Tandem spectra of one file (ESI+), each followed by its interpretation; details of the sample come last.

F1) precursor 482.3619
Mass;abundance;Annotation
86.0987;0.159;
98.9859;0.025;
104.1082;0.740;C5H14NO+
105.1114;0.042;
109.1002;0.022;
125.0012;0.386;C2H6O4P+
143.0112;0.018;
149.1327;0.020;
155.0116;0.020;
166.0647;0.049;C5H13NO3P+
181.0259;0.149;
182.0305;0.015;
184.0741;1.000;C5H15NO4P+
185.0785;0.070;
240.1006;0.174;C8H19NO5P+
241.1012;0.030;
265.2556;0.018;
308.2936;0.074;
309.3006;0.019;
313.2743;0.024;
339.2903;0.469;C21H39O3+
340.2934;0.114;
341.3006;0.016;
480.2664;0.018;
480.3449;0.469;
482.3620;0.423;C24H53NO6P+ precursor
Call: Likely the lipid LPC O-16:0 (C24H52NO6P, [M+H]+). Observed at 434 s.

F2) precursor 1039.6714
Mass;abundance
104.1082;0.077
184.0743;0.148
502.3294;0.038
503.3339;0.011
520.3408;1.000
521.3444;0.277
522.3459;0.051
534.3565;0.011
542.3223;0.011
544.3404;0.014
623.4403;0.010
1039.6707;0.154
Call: The ion is C52H101N2O14P2+. Another ion of the same compound would help confirm this. Much of the strong signal is not assigned to this ion. Observed at 410 s.

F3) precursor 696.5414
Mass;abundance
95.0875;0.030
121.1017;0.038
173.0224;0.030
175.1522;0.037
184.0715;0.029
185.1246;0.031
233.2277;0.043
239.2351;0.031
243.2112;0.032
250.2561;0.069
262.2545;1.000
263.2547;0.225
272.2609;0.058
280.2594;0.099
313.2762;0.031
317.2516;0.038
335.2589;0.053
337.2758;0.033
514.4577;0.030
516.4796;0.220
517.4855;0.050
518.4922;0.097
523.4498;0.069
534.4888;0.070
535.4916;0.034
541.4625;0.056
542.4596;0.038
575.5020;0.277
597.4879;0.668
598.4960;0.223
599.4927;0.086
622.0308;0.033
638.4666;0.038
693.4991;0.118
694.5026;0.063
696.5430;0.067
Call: The ion is C40H74NO8+. Another ion of the same compound would help confirm this. Observed at 599 s.

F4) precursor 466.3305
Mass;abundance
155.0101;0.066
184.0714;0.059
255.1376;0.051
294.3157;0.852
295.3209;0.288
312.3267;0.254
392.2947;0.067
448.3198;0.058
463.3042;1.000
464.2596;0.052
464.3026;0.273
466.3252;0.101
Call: The ion is C23H49NO6P+. A better scan would help confirm this. Observed at 468 s.

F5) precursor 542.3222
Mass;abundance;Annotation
86.0981;0.039;
104.1083;0.266;C5H14NO+
105.1117;0.014;
125.0009;0.061;
146.9826;0.038;
184.0742;1.000;
185.0779;0.046;
258.1101;0.034;
337.2751;0.026;
361.2748;0.012;
483.2494;0.241;C23H41NaO7P+ (loss of C3H9N)
484.2514;0.058;
485.2542;0.012;
526.3296;0.051;
542.3223;0.036;C26H50NNaO7P+ precursor
Call: Best ion formula, uncertain: C26H50NNaO7P+. Class: Glycerophospholipids. Observed at 410 s.

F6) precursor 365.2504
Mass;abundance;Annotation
119.0878;0.045;
133.1004;0.065;
135.1170;0.136;C10H15+
147.0729;0.045;
163.1108;0.074;
174.1048;0.079;C12H14O+•
177.1271;0.070;
189.1286;0.168;C13H17O+
191.1411;0.042;
214.1334;0.044;
263.2023;0.054;C17H27O2+
291.1727;0.046;
309.1864;0.108;C21H25O2+ (loss of C4H8)
347.2370;0.048;
365.2493;1.000;C25H33O2+ precursor
Call: Best ion formula, uncertain: C25H33O2+. A better scan would help confirm this. Observed at 497 s.
Ranked candidates for C25H32O2 [M+H]+: 4,4,4',4',6,6',7,7'-octamethyl-2,2'-spirobi[3H-chromene], Cc1cc2c(cc1C)C(C)(C)CC1(CC(C)(C)c3cc(C)c(C)cc3O1)O2 (0.12); Quinestrol, C#CC1(O)CCC2C3CCc4cc(OC5CCCC5)ccc4C3CCC21C (0.06); Cc1cc(Cc2cc(C)cc(C3CCCC3)c2O)c(O)c(C2CCCC2)c1 (0.05); 4,4,4',4',5',6,7,8'-octamethyl-2,2'-spirobi[3H-chromene], Cc1cc2c(cc1C)C(C)(C)CC1(CC(C)(C)c3c(C)ccc(C)c3O1)O2 (0.05); 4,4,4',4',6',7,7',8-octamethyl-2,2'-spirobi[3H-chromene], Cc1cc2c(cc1C)C(C)(C)CC1(CC(C)(C)c3ccc(C)c(C)c3O1)O2 (0.05); none of these (0.67)

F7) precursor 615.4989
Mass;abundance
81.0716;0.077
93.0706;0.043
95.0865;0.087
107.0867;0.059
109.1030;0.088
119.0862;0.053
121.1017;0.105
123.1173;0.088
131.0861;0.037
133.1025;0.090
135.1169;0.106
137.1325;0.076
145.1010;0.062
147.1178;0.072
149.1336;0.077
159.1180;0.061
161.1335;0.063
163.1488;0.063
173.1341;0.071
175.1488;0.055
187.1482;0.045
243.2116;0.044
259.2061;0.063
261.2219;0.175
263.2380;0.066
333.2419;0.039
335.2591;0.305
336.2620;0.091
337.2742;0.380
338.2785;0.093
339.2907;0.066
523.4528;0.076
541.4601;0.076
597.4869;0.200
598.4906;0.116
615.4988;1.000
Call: Small ions: 173.1341 C13H17+, 163.1488 C12H19+, 161.1335 C12H17+, 159.1180 C12H15+, 149.1336 C11H17+, 147.1178 C11H15+, 133.1025 C10H13+, 131.0861 C10H11+, 123.1173 C9H15+, 121.1017 C9H13+, 119.0862 C9H11+, 107.0867 C8H11+, 95.0865 C7H11+, 93.0706 C7H9+. Observed at 594 s.

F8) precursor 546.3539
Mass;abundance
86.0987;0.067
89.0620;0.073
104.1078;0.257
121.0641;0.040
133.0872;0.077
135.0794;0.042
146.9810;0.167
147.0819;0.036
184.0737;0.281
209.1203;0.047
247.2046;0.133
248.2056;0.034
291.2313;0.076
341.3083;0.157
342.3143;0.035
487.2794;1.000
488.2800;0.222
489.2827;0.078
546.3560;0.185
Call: A weak lead: LPC 18:0, C26H54NO7P, [M+Na]+. Observed at 462 s.

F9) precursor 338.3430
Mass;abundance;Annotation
69.0722;0.199;
81.0720;0.292;
83.0872;0.798;
85.1019;0.148;C6H13+
86.0604;0.141;C4H8NO+
93.0721;0.363;
95.0871;0.664;C7H11+
97.0672;0.478;
97.1017;1.000;C7H13+
100.0775;0.643;
107.0868;0.532;C8H11+
109.1023;0.459;C8H13+
111.0810;0.633;C7H11O+
111.1185;0.469;C8H15+
114.0917;0.557;C6H12NO+
121.1018;0.626;C9H13+
123.1167;0.242;
125.0968;0.318;C8H13O+
128.1077;0.567;C7H14NO+
135.1176;0.835;C10H15+
139.1121;0.452;C9H15O+
142.1223;0.333;
149.1339;0.817;C11H17+
153.1290;0.240;C10H17O+
156.1379;0.290;
163.1497;0.305;C12H19+
167.1439;0.195;C11H19O+
170.1565;0.189;
177.1626;0.141;
191.1805;0.216;
219.2113;0.144;
254.2865;0.141;C17H36N+ (loss of C5H8O)
296.3315;0.236;
303.3052;0.396;C22H39+ (loss of H2O + NH3)
321.3179;0.329;C22H41O+ (loss of NH3)
338.3425;0.981;C22H44NO+ precursor
Call: Likely formula C22H43NO ([M+H]+, ion C22H44NO+). Observed at 584 s.

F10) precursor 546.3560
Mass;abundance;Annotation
86.0978;0.036;
104.1082;0.168;C5H14NO+
105.1121;0.010;
125.0003;0.053;C2H6O4P+
146.9829;0.162;
184.0745;1.000;C5H15NO4P+
185.0768;0.055;
186.0791;0.011;
258.1118;0.028;
339.2906;0.134;C21H39O3+
340.2953;0.033;
363.2935;0.019;
369.2138;0.010;
485.2647;0.134;
486.2683;0.024;
505.2007;0.016;
507.2508;0.043;
523.2125;0.020;
528.3453;0.034;
529.3505;0.013;
544.3388;0.056;
546.3550;0.183;C28H53NO7P+ precursor
Call: Likely formula C28H52NO7P ([M+H]+, ion C28H53NO7P+). A better scan would help confirm this. Observed at 426 s.

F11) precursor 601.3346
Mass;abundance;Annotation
98.9856;0.028;
155.0116;0.126;C3H8O5P+
163.0630;0.011;
173.0222;0.026;
261.0367;0.031;
267.2709;0.029;
268.2722;0.010;
285.2778;0.012;
317.0643;0.011;
335.0750;0.030;
341.3058;1.000;C21H41O3+
342.3095;0.268;
343.3109;0.036;
421.2743;0.017;
429.3240;0.011;
Call: Likely the lipid LPI 18:0 (C27H53O12P, [M+H]+). Observed at 442 s.

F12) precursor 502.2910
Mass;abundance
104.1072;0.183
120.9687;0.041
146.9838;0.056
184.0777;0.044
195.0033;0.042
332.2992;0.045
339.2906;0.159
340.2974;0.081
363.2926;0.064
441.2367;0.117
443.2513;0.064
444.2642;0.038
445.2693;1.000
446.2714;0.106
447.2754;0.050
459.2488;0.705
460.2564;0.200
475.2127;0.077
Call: Best ion formula, uncertain: C23H46NNaO7P+. A better scan would help confirm this. Observed at 431 s.

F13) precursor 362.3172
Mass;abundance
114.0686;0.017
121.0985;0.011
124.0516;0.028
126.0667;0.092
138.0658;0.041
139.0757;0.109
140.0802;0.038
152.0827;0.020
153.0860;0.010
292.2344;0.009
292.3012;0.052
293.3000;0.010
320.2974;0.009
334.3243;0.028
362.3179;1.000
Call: Losses from the precursor: CO to 334.3243. Candidate ion formulas, none certain: C22H40N3O+, score 0.76. If right, neutral C22H39N3O, [M+H]+. If C22H40N3O+: main product ions: 334.3243 C21H40N3+, 320.2974 C21H38NO+, 292.3012 C20H38N+, 152.0827 C7H10N3O+, 126.0667 C5H8N3O+, 124.0516 C5H6N3O+. Observed at 473 s.

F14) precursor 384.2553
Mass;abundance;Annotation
123.0841;0.044;
135.0445;0.098;C8H7O2+
135.0807;0.106;C9H11O+
135.1169;0.051;C10H15+
149.0591;0.101;
149.0978;0.045;C10H13O+
151.1170;0.047;
161.0969;0.059;C11H13O+
163.1125;0.175;C11H15O+
189.0911;0.120;
191.1438;1.000;C13H19O+
192.1460;0.142;
193.1234;0.035;
205.0945;0.059;
205.1238;0.812;C13H17O2+
206.1254;0.220;
Call: Best ion formula, uncertain: C24H34NO3+. Observed at 483 s.

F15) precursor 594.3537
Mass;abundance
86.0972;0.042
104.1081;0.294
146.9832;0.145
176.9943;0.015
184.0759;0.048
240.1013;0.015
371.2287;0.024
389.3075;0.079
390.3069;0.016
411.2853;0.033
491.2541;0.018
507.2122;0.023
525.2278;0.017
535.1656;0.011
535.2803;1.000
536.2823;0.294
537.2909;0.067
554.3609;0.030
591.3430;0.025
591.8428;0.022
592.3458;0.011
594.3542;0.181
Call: The ion is C30H54NNaO7P+. Another ion of the same compound would help confirm this. Observed at 439 s.

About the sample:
Source given for the study: food metagenome
Mass spectrometer: maXis
Preparation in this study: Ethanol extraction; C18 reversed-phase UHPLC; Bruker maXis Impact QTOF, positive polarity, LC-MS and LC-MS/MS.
Study design: Untargeted metabolomics of food samples from an Amazonian community along an urbanization gradient, compared with foods from a New York setting. Foods were extracted in ethanol and profiled by LC-MS/MS; no intervention design.
Sample metadata: extract: ethanol; material: food; method: C18 RP-UHPLC, maXis Impact, positive mode; setting: New York food
Study: UrbanizationGradient Foods
Accession: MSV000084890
